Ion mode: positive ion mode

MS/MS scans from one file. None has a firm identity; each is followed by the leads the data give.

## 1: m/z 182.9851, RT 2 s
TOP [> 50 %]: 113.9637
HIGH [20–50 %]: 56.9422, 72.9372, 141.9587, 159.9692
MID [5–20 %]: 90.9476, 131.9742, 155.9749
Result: Reads as inorganic or metal-containing ion.

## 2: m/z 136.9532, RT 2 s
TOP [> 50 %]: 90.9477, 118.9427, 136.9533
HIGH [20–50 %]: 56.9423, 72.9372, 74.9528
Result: Reads as inorganic or metal-containing ion.

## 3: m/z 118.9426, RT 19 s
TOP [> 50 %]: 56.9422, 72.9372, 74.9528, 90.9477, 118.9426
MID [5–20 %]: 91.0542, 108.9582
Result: Reads as inorganic or metal-containing ion.

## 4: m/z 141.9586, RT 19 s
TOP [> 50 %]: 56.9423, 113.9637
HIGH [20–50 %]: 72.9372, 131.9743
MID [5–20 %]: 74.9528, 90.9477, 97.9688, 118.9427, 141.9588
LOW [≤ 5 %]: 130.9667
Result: Reads as inorganic or metal-containing ion.

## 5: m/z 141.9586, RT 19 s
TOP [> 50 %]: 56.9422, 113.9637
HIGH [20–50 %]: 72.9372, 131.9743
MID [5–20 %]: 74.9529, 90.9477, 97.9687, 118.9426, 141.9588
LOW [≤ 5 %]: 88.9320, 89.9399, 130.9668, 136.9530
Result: Reads as inorganic or metal-containing ion.

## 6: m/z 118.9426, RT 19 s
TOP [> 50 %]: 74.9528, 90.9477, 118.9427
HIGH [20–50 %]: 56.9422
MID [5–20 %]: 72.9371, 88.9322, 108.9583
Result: Reads as inorganic or metal-containing ion.

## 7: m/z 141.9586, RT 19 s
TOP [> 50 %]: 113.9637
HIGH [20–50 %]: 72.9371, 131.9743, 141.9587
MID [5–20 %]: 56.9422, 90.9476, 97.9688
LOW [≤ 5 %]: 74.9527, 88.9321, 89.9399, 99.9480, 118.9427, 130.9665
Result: Reads as inorganic or metal-containing ion.

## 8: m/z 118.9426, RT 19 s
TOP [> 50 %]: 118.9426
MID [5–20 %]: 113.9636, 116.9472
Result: Reads as inorganic or metal-containing ion. A better scan would help confirm this.

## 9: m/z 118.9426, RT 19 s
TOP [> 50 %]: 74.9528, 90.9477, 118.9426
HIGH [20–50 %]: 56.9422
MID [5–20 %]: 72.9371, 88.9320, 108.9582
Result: Reads as inorganic or metal-containing ion.

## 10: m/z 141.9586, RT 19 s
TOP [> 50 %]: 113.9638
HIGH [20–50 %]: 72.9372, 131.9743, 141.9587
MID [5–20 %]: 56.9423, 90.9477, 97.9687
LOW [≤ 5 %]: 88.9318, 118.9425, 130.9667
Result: Reads as inorganic or metal-containing ion.

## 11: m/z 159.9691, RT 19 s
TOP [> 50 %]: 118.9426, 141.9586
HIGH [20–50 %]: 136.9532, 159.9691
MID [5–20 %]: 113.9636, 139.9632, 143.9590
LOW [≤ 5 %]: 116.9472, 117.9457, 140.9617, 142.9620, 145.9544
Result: Reads as inorganic or metal-containing ion.

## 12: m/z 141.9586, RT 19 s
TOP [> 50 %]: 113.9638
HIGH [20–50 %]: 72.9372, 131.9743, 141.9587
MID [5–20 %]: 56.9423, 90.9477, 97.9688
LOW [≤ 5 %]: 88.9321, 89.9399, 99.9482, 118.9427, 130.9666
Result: Reads as inorganic or metal-containing ion.

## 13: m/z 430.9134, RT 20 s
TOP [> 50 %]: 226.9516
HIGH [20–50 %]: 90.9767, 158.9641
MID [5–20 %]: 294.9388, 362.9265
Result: Reads as inorganic or metal-containing ion.

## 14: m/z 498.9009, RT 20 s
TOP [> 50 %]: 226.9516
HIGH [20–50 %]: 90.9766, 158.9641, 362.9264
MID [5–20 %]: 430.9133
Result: Reads as inorganic or metal-containing ion.

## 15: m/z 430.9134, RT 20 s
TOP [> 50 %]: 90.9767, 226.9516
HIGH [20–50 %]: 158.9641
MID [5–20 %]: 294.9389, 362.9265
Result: Reads as inorganic or metal-containing ion.
